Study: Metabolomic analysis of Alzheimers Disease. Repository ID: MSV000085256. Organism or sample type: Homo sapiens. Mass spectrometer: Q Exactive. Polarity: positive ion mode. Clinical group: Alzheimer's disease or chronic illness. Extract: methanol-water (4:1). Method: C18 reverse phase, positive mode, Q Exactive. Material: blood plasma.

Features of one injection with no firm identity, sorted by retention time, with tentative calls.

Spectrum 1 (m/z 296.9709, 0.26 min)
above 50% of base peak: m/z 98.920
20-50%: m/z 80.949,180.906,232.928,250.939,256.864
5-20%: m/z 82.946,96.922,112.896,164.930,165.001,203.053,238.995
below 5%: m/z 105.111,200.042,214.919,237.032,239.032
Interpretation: Likely inorganic or metal-containing ion.

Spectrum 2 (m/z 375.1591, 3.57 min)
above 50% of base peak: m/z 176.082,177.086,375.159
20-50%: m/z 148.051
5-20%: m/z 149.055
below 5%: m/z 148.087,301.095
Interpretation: Small ions: 148.087 C8H10N3+, 148.051 C7H6N3O+. No confident formula. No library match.

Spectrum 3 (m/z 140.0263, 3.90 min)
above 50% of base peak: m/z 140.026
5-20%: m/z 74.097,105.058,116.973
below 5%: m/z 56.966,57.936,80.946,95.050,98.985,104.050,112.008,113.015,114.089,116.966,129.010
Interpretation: Losses from the precursor: HCN to 113.015, HCl to 104.050. Small ions: 104.050 C7H6N+. No confident formula. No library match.

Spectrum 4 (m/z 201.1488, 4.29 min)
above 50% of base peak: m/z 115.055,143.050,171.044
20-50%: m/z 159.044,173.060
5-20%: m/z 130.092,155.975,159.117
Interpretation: Tentative composition C11H21O3+. This ion alone may not settle the call.

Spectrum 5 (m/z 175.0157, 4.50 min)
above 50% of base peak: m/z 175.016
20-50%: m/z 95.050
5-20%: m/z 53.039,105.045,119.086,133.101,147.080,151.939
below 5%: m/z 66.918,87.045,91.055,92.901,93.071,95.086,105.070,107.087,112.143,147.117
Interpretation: Tentative composition C6H8O4P+. This spectrum alone may not be enough to confirm it.

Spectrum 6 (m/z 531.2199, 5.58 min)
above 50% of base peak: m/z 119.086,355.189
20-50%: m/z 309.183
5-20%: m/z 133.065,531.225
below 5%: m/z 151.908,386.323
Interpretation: Tentative composition C26H36NaO10+.
Peaks: 119.086 C9H11+; 133.065 C9H9O+; 309.183 C19H26NaO2+; 355.189 C20H28NaO4+ loss of C6H8O6; 531.225 C26H36NaO10+ precursor

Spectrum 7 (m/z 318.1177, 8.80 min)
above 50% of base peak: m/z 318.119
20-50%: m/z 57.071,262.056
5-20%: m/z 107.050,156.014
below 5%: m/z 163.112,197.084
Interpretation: Losses from the precursor: C4H8 to 262.056. Small ions: 163.112 C11H15O+, 107.050 C7H7O+. No confident formula. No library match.

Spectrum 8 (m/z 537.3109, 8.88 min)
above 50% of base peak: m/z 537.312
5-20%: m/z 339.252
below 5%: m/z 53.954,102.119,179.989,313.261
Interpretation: Tentative composition C31H47NaO4P+. This ion alone may not settle the call.
